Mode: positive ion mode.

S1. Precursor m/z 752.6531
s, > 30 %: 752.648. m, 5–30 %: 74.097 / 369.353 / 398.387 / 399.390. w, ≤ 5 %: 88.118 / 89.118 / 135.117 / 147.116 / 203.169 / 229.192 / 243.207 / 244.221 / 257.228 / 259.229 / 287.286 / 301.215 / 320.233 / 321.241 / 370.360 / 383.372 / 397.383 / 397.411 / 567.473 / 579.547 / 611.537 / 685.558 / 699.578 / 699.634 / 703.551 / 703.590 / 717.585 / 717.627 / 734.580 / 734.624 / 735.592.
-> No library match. No confident formula. Fragments with one fitting formula: 135.117 C10H15+, 74.097 C4H12N+. Elutes at 529 s.

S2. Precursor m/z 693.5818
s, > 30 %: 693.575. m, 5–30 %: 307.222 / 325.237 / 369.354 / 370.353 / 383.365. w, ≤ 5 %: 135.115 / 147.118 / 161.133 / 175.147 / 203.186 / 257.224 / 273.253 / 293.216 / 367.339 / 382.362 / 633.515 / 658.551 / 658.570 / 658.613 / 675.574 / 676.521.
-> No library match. No confident formula. Fragments with one fitting formula: 161.133 C12H17+, 147.118 C11H15+. Elutes at 542 s.

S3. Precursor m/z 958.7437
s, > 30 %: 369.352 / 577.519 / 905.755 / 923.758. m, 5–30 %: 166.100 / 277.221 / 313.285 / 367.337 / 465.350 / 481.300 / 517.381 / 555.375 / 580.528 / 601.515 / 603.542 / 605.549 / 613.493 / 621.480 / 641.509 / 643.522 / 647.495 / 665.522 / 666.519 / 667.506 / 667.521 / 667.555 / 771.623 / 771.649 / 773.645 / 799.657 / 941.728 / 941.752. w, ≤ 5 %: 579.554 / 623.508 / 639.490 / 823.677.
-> Ion formula probably C59H101NNaO7+. This ion alone may not settle the call. Elutes at 530 s.
Peaks:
- 579.554 C41H71O+
- 601.515 C37H70NaO4+
- 623.508 C41H67O4+
- 641.509 C39H70NaO5+
- 667.506 C44H68NaO3+
- 667.521 C42H69NO5+•
- 771.623 C50H84NaO4+ (loss of C9H17NO3)
- 905.755 C58H99NO6+•
- 941.728 C59H98NaO7+ (loss of NH3)

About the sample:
Organism or sample type: Rattus norvegicus
Genotype: high capacity runner
Treatment: caloric restriction 40%
Method: reversed phase LC-QTOF
Feeding state: Fast
Time: 52 weeks of diet
Material: plasma
Data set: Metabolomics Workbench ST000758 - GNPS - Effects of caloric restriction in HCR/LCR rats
